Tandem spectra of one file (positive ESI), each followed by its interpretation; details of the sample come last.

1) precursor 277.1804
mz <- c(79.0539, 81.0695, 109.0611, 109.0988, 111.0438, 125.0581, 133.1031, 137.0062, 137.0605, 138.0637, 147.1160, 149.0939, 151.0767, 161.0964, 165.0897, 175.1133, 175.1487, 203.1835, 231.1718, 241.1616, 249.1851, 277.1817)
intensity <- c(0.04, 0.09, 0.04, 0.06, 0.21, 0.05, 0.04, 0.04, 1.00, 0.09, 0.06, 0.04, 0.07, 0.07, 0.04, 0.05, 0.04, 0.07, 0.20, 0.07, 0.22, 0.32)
ion <- c(NA, "C6H9+ loss of C11H16O3", NA, NA, "C6H7O2+ loss of C11H18O", NA, NA, NA, "C8H9O2+ loss of C9H16O", NA, "C11H15+ loss of C6H10O3", NA, NA, "C11H13O+ loss of C6H12O2", NA, NA, NA, NA, NA, NA, "C16H25O2+ loss of CO", "precursor")
Call: Ion formula C17H25O3+; adduct and structure open. A better scan would help confirm this. Retention time: 6.9 min.

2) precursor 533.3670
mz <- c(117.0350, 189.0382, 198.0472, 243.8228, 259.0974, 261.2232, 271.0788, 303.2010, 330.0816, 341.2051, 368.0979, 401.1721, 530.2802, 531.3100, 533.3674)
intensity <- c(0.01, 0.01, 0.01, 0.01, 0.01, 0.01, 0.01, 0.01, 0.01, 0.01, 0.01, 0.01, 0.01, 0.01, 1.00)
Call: Ion formula probably C26H54NaO9+. Another ion of the same compound would help confirm this. Retention time: 6.9 min.

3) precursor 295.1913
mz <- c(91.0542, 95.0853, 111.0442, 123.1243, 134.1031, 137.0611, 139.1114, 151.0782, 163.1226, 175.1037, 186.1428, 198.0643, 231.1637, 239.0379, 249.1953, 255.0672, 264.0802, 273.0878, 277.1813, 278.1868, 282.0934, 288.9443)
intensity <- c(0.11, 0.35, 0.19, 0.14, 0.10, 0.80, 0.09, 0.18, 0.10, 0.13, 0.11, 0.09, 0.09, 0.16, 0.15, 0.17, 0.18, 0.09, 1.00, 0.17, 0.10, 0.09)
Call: Losses from the precursor: H2O to 277.1813. Small ions: 163.1226 C10H15N2+, 139.1114 C9H15O+, 111.0442 C6H7O2+, 95.0853 C7H11+, 91.0542 C7H7+. No formula scored well. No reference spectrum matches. Retention time: 6.9 min.

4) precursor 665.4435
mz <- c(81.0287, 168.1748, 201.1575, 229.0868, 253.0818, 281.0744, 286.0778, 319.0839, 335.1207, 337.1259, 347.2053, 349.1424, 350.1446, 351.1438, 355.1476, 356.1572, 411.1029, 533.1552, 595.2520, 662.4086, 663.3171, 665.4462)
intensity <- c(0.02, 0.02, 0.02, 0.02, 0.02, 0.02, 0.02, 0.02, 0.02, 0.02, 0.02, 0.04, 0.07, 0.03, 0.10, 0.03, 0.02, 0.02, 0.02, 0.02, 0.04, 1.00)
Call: Small ions: 168.1748 C11H22N+. No formula scored well. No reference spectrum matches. Retention time: 7.0 min.

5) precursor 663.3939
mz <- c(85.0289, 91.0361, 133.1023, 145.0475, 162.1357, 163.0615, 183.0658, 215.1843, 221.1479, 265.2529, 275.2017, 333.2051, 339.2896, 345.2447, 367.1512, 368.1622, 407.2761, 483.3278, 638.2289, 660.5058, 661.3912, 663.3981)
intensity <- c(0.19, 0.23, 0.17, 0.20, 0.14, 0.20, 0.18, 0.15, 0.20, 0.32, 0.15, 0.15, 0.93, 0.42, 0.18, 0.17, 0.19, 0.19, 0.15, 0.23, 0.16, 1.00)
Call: Ion formula probably C33H59O13+. A better scan would help confirm this. Retention time: 7.1 min.

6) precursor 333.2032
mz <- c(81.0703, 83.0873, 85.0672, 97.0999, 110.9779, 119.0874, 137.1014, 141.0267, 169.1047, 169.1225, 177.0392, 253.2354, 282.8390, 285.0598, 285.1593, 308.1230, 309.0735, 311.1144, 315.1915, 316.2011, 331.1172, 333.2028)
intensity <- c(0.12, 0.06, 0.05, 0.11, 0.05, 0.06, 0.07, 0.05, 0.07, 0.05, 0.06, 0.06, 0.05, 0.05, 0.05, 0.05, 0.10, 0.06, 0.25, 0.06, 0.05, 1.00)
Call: Ion formula probably C18H30NaO4+. Retention time: 7.2 min.

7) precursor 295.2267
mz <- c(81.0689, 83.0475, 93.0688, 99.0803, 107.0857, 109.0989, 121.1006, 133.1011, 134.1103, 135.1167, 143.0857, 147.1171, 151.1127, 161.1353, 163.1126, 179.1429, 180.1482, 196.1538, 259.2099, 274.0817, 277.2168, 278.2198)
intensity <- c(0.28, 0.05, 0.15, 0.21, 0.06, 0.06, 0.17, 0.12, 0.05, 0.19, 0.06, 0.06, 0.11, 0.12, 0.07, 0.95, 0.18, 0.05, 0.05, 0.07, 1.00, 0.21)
ion <- c("C6H9+", NA, "C7H9+", "C6H11O+ loss of C12H20O2", "C8H11+ loss of C10H20O3", NA, "C9H13+ loss of C9H18O3", "C10H13+ loss of C8H18O3", NA, "C10H15+ loss of C8H16O3", "C11H11+ loss of C7H20O3", "C11H15+ loss of C7H16O3", NA, NA, NA, "C12H19O+ loss of C6H12O2", NA, NA, NA, NA, "C18H29O2+ loss of H2O", NA)
Call: Tentatively the lipid FA 18:3;O (C18H30O3, [M+H]+). Retention time: 7.4 min.

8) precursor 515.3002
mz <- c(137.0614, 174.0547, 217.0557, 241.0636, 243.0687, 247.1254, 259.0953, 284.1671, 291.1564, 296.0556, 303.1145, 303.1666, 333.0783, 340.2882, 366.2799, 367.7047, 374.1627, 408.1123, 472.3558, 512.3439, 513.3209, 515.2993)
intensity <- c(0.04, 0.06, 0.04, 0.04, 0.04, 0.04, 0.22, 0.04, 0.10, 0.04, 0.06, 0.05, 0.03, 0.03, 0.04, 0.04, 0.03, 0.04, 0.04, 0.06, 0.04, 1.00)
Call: No formula scored well. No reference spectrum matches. Retention time: 7.8 min.

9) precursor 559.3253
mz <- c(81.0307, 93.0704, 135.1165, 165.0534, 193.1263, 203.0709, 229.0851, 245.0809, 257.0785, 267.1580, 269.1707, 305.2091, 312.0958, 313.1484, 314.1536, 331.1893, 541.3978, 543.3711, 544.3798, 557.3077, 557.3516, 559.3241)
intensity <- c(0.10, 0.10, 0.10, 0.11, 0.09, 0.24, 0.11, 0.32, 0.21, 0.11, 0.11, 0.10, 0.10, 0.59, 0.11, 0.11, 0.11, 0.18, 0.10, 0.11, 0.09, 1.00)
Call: Small ions: 135.1165 C10H15+, 93.0704 C7H9+. No formula scored well. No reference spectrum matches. Retention time: 8.0 min.

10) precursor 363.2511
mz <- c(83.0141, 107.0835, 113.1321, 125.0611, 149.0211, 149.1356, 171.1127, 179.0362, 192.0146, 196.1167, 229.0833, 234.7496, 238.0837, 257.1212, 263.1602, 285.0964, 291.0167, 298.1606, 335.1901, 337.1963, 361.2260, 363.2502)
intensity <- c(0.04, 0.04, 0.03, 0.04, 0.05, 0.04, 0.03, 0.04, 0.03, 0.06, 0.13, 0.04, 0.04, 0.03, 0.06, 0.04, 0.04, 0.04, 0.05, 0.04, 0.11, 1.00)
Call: Small ions: 171.1127 C8H15N2O2+, 113.1321 C8H17+. No formula scored well. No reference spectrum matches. Retention time: 8.1 min.

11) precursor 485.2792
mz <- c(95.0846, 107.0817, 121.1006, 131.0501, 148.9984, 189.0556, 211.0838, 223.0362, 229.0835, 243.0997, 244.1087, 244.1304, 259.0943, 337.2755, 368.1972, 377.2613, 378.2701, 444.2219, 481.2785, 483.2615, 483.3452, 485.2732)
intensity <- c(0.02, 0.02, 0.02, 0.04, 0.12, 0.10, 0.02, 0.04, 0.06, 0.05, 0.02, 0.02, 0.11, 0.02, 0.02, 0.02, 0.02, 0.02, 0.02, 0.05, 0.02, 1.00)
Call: Small ions: 121.1006 C9H13+, 107.0817 C3H11N2O2+. No formula scored well. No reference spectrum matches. Retention time: 8.2 min.

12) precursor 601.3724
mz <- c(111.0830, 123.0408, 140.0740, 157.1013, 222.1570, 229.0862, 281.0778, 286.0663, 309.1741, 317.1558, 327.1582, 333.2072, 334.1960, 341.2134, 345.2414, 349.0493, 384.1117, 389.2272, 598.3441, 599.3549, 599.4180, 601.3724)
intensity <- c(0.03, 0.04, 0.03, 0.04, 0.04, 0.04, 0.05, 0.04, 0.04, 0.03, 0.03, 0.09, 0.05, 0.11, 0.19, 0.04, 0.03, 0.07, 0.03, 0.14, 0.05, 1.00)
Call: Small ions: 157.1013 C12H13+. No formula scored well. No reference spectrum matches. Retention time: 8.2 min.

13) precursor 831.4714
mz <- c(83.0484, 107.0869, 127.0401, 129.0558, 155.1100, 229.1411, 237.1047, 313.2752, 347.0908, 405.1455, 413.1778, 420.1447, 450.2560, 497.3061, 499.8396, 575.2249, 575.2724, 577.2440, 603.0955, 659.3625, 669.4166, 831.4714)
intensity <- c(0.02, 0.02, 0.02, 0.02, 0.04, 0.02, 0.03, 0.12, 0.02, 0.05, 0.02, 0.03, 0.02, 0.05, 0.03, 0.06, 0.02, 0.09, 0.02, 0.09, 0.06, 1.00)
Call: Losses from the precursor: C6H10O5 to 669.4166. No formula scored well. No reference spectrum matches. Retention time: 8.5 min.

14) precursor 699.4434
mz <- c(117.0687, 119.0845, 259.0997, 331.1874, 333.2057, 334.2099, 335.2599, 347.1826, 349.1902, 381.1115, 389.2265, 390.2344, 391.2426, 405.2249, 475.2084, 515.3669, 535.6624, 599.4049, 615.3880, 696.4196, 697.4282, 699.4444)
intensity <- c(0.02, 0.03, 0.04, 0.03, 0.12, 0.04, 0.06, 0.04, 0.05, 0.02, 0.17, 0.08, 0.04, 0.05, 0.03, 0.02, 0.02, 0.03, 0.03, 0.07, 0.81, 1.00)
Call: Tentative formulas, best first: C43H57F2N4O2+ 0.15. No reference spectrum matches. Retention time: 8.9 min.

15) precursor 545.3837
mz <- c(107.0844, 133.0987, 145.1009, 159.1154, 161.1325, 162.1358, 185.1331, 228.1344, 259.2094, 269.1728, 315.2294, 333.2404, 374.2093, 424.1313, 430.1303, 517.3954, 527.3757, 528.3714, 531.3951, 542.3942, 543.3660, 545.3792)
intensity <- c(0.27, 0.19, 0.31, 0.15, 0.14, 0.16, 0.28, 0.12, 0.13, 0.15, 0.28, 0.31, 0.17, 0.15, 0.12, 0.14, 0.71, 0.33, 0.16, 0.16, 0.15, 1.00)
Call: Small ions: 161.1325 C12H17+, 145.1009 C11H13+. No formula scored well. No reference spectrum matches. Retention time: 9.0 min.

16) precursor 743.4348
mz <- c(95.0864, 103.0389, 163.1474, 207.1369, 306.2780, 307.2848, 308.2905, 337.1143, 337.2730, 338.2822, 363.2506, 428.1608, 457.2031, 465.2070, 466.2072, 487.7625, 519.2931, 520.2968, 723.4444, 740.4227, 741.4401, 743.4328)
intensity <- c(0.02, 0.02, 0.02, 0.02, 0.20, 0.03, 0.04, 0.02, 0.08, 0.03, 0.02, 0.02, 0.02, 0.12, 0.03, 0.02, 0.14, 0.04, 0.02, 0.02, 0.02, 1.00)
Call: Small ions: 163.1474 C12H19+, 103.0389 C4H7O3+. No formula scored well. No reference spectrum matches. Retention time: 9.3 min.

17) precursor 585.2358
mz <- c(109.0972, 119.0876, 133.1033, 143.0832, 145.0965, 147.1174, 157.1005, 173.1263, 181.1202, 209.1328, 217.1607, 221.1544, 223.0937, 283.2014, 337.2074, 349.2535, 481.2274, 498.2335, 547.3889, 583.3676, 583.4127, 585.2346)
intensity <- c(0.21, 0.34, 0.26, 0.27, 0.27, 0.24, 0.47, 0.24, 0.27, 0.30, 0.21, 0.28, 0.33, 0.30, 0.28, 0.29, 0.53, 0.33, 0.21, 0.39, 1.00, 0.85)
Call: Small ions: 157.1005 C12H13+, 145.0965 C6H13N2O2+. No formula scored well. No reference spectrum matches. Retention time: 9.4 min.

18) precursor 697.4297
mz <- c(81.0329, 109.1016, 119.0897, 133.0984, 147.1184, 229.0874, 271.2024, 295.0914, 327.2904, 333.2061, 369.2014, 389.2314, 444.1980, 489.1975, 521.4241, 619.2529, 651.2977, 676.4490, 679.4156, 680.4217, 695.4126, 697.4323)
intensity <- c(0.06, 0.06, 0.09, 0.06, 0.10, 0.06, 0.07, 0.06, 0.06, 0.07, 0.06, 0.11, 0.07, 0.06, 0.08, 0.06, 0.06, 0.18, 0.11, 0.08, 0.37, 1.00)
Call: Small ions: 109.1016 C8H13+. No formula scored well. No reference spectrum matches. Retention time: 9.6 min.

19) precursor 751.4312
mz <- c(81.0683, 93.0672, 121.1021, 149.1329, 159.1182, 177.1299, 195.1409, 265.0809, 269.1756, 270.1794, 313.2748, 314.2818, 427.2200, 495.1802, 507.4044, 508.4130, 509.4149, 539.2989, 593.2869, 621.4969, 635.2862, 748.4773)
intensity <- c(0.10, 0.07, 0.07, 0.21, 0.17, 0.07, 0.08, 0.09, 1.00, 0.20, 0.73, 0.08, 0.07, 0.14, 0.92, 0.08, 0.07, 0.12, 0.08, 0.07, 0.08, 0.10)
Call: Small ions: 149.1329 C11H17+. No formula scored well. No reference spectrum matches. Retention time: 9.8 min.

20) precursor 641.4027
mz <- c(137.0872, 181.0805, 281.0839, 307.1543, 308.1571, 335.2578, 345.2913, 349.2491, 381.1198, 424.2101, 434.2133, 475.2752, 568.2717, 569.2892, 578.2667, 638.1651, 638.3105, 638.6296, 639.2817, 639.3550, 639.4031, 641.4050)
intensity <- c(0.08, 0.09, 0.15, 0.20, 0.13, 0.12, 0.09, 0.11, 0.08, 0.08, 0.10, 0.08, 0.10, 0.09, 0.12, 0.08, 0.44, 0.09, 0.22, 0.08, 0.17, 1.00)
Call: Ion formula probably C36H58NaO8+. Retention time: 10.0 min.

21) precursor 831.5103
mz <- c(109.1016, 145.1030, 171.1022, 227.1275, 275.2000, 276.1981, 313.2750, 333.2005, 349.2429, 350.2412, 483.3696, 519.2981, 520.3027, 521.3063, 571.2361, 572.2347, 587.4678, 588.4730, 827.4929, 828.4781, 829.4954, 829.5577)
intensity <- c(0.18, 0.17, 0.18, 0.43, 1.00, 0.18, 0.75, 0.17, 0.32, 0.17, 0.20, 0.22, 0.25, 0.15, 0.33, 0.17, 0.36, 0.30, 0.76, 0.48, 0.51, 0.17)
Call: Small ions: 109.1016 C8H13+. No formula scored well. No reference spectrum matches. Retention time: 10.0 min.

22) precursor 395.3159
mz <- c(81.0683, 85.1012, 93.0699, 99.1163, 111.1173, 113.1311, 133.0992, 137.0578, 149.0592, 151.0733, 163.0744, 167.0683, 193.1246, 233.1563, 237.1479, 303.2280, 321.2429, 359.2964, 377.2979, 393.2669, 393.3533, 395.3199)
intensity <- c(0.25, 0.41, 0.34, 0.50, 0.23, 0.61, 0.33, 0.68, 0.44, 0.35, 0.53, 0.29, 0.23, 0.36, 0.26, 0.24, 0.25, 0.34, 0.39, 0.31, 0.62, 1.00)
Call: Small ions: 111.1173 C8H15+, 99.1163 C7H15+, 93.0699 C7H9+, 85.1012 C6H13+. No formula scored well. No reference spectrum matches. Retention time: 10.4 min.

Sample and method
Organism: Citrus sinensis
Instrument: maXis 4G
Preparation in this study: Leaves extracted with ethanol; LC-MS on a maXis 4G QTOF mass spectrometer.
This injection: method: maXis 4G LC-MS; extract: ethanol; material: leaf
Project: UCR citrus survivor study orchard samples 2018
